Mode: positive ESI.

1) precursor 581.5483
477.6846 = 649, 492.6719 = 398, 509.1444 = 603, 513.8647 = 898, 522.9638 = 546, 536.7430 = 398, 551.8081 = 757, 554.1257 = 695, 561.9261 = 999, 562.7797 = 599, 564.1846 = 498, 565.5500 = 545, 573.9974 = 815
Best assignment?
Likely inorganic or metal-containing ion. The spectrum may be mixed. Retention time: 0.4 min. CE 35.

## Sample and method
Listed for the study as a whole: Petroselinum crispum, blank sample
MS platform: LTQ-FT (Thermo Fisher Scientific)
Run details: cultivar: Paramount; treatment: cultivation shelf grown, 34S labeled; tissue: shoot
Project: LC-MS analysis of parsley
